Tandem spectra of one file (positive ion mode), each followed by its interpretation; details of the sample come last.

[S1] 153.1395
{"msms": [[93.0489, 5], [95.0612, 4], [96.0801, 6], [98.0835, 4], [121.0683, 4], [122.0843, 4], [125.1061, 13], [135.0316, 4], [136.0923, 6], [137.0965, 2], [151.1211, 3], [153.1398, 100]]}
Ion formula probably C9H17N2+. Observed at 6.8 min.

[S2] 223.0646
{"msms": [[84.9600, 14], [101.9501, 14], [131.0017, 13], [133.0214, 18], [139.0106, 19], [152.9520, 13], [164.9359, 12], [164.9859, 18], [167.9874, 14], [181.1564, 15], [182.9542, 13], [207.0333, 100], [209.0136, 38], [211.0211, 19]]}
Ion formula probably C9H19S3+. A better scan would help confirm this. Some main peaks are unassigned, so the spectrum may be mixed. Observed at 4.5 min.

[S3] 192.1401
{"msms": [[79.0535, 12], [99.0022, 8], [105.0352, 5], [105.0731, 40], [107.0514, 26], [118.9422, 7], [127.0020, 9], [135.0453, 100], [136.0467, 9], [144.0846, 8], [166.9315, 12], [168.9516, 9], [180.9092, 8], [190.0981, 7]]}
Formula: undetermined. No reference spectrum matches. Observed at 2.3 min.

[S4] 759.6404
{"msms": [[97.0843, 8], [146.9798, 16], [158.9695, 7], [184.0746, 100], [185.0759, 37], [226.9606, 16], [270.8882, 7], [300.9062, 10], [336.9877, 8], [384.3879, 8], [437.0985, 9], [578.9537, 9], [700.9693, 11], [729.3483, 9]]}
Likely the lipid SM 38:1;O2 (C43H87N2O6P, [M+H]+). Confidence 0.74. Observed at 6.1 min.
Peaks:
  184.0746 C12H10NO+

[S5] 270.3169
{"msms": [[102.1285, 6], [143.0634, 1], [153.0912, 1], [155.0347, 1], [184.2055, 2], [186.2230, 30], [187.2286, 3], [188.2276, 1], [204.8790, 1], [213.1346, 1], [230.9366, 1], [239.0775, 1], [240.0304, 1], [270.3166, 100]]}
The ion is C18H40N+. A better scan would help confirm this. Observed at 5.4 min.

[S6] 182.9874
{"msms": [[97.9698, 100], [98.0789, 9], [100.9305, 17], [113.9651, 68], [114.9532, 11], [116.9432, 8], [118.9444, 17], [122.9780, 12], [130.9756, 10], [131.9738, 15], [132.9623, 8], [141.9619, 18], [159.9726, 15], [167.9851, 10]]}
Reads as inorganic or metal-containing ion. Confidence 0.80. Observed at 1.2 min.

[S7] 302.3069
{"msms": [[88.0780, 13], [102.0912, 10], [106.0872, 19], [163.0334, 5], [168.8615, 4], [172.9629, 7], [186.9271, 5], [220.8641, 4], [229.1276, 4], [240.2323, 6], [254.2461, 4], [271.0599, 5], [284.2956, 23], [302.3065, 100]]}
Ion formula probably C18H40NO2+. Observed at 5.1 min.

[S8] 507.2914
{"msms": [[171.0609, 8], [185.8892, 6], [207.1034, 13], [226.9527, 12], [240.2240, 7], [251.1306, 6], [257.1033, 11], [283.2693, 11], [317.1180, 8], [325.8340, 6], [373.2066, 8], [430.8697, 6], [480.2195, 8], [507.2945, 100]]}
Ion formula probably C26H44NaO8+. A better scan would help confirm this. Observed at 6.5 min.

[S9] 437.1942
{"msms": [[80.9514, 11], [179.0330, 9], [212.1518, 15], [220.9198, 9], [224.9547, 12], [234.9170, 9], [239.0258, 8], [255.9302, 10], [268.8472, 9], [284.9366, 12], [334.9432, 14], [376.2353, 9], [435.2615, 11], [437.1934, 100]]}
Ion formula probably C24H30NaO6+. A better scan would help confirm this. Observed at 5.5 min.

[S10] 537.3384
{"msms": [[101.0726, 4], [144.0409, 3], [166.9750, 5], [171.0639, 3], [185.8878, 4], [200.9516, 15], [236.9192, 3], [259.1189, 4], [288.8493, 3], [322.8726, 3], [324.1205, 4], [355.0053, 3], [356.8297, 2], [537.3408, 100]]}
Ion formula probably C28H50NaO8+. A better scan would help confirm this. Observed at 6.4 min.

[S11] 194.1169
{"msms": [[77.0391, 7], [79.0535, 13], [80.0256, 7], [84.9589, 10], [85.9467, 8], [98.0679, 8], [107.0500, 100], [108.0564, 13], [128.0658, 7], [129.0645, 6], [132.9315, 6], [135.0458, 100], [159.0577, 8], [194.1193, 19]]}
The ion is C11H16NO2+. A better scan would help confirm this. Confidence 0.97. Observed at 3.3 min.
Peaks:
  77.0391 C6H5+
  79.0535 C6H7+
  107.0500 C7H7O+ (C4H9NO lost)
  108.0564 C7H8O+•
  194.1193 C11H16NO2+ precursor

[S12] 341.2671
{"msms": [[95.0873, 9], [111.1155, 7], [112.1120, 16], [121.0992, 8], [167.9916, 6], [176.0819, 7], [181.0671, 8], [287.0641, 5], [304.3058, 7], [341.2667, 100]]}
Ion formula probably C20H37O4+. A better scan would help confirm this. Observed at 6.6 min.

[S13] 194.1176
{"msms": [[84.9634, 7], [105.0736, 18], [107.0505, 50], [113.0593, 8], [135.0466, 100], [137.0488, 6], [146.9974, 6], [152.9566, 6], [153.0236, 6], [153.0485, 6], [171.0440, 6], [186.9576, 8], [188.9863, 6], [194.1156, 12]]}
The ion is C11H16NO2+. Some main peaks are unassigned, so the spectrum may be mixed. Observed at 3.6 min.

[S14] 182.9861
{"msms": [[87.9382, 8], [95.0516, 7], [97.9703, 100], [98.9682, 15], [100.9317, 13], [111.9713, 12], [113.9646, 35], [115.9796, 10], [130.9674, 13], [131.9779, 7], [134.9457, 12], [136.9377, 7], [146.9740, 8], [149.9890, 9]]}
Reads as inorganic or metal-containing ion. Confidence 0.65. Observed at 1.3 min.

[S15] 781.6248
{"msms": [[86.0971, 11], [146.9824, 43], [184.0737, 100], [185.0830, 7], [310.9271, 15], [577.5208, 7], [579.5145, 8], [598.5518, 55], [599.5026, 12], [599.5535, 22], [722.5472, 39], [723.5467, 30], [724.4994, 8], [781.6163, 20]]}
A weak lead: SM 40:4;O2, C45H85N2O6P, [M+H]+. A better scan would help confirm this. Confidence 0.66. Observed at 6.8 min.
Peaks:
  86.0971 C5H12N+
  184.0737 C5H15NO4P+
  722.5472 C42H77NO6P+ (C3H9N lost)
  723.5467 C41H76N2O6P+ (C4H10 lost)
  781.6163 C45H86N2O6P+ precursor

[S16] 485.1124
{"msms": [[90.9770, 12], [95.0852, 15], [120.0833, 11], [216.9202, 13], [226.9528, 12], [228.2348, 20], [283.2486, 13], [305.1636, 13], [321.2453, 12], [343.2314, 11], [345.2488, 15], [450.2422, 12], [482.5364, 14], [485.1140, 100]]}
The ion is C23H21F3N2NaO3S+. This ion alone may not settle the call. Observed at 6.8 min.

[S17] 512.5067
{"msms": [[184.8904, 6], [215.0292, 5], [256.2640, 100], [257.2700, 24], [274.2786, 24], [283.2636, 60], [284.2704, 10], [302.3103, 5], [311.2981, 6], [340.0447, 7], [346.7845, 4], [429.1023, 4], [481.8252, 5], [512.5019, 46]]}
The ion is C32H66NO3+. A better scan would help confirm this. Confidence 0.94. Observed at 6.7 min.
Peaks:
  256.2640 C16H34NO+
  283.2636 C18H35O2+
  512.5019 C32H66NO3+ precursor

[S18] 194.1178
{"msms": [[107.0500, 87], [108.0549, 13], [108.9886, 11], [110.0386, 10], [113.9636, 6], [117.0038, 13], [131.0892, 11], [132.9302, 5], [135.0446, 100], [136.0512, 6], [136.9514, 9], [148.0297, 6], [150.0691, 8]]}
The ion is C11H16NO2+. A better scan would help confirm this. Confidence 0.98. Observed at 4.9 min.
Peaks:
  107.0500 C7H7O+ (C4H9NO lost)
  135.0446 C8H7O2+ (C3H9N lost)

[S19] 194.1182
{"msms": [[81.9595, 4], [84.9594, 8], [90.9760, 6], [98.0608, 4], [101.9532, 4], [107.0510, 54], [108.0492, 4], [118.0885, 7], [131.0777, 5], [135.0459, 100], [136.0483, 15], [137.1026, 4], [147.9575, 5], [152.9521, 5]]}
The ion is C11H16NO2+. A better scan would help confirm this. Some main peaks are unassigned, so the spectrum may be mixed. Observed at 4.8 min.

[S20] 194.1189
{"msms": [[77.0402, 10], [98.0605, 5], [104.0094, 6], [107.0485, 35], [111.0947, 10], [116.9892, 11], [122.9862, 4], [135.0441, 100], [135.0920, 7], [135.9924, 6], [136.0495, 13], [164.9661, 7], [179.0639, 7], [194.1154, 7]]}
The ion is C11H16NO2+. A better scan would help confirm this. Confidence 0.98. Observed at 4.7 min.
Peaks:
  98.0605 C5H8NO+ (C6H8O lost)
  107.0485 C7H7O+ (C4H9NO lost)
  135.0441 C8H7O2+ (C3H9N lost)
  194.1154 C11H16NO2+ precursor

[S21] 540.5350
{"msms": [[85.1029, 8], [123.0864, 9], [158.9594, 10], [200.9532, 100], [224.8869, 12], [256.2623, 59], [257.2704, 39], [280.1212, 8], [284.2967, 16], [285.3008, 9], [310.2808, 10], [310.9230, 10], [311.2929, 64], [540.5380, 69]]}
Ion formula probably C34H70NO3+. Confidence 0.81. Observed at 6.8 min.
Peaks:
  256.2623 C16H34NO+
  311.2929 C20H39O2+
  540.5380 C34H70NO3+ precursor

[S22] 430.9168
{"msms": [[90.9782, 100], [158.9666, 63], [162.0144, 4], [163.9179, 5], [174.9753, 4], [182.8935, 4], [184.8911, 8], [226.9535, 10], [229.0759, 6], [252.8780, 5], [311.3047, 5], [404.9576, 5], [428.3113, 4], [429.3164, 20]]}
Likely salt cluster ion: C6H6O12Na7+. Confidence 0.84. Observed at 6.8 min.

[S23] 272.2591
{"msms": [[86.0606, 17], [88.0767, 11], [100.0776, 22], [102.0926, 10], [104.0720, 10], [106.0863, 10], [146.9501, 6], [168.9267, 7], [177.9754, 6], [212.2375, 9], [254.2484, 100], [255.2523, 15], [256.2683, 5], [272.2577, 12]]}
The ion is C16H34NO2+. A better scan would help confirm this. Confidence 0.97. Observed at 4.5 min.
Peaks:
  86.0606 C4H8NO+
  106.0863 C4H12NO2+
  212.2375 C14H30N+ (C2H4O2 lost)
  254.2484 C16H32NO+ (H2O lost)
  272.2577 C16H34NO2+ precursor

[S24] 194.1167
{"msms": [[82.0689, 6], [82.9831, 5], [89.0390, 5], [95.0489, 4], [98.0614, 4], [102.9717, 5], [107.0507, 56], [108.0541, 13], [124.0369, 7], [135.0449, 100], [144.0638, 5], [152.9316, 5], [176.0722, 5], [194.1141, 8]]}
The ion is C11H16NO2+. A better scan would help confirm this. Confidence 0.97. Observed at 3.6 min.
Structure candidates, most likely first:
  (4-carboxyphenyl)methyl-trimethylazanium, C[N+](C)(C)Cc1ccc(C(=O)O)cc1 as [M]+ (0.13)
  2-phenyl-2-(trimethylazaniumyl)acetate, C[N+](C)(C)C(C(=O)[O-])c1ccccc1 as [M+H]+ (0.03)
  C[N+](C)(C)CC(=O)c1ccc(O)cc1 as [M]+ (in silico) (0.03)
  none of these (0.81)
Peaks:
  89.0390 C7H5+
  95.0489 C6H7O+ (C5H9NO lost)
  135.0449 C8H7O2+ (C3H9N lost)

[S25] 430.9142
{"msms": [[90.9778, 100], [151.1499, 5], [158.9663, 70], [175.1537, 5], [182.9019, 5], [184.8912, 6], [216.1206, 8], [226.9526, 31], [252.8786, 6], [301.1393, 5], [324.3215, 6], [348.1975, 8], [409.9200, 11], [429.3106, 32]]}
Reads as inorganic or metal-containing ion. A better scan would help confirm this. Confidence 0.74. Observed at 6.8 min.

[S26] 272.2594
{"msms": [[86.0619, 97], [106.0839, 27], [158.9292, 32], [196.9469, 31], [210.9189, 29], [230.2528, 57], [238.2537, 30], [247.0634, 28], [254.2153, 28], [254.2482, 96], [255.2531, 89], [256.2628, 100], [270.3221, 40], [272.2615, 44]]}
Ion formula probably C16H34NO2+. Some main peaks are unassigned, so the spectrum may be mixed. Observed at 4.5 min.

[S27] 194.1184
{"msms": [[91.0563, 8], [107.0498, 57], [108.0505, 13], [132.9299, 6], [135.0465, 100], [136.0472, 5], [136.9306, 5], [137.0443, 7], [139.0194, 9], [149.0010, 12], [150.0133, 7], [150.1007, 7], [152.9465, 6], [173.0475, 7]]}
The ion is C11H16NO2+. A better scan would help confirm this. Some main peaks are unassigned, so the spectrum may be mixed. Observed at 4.9 min.

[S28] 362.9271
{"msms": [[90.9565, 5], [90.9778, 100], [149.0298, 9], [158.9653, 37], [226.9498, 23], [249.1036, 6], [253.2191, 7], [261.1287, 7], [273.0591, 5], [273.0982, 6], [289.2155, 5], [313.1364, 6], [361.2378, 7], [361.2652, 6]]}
Likely salt cluster ion: C2H9O10SNa6+. Confidence 0.97. Observed at 6.8 min.

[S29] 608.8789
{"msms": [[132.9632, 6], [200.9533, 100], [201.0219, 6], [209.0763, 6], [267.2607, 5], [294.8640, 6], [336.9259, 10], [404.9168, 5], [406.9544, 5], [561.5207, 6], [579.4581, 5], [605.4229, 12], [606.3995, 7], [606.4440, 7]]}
Reads as inorganic or metal-containing ion. A better scan would help confirm this. Confidence 0.75. Observed at 6.8 min.

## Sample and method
Acquired on: maXis
Study design: Human-associated bacterial isolates (about 200 strains) were cultured anaerobically in two media containing bile salts, with uninoculated media controls and extraction blanks. The study asks which conjugated bile acids the bacteria produce.
Method: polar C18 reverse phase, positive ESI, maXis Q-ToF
Run type: blank
Title: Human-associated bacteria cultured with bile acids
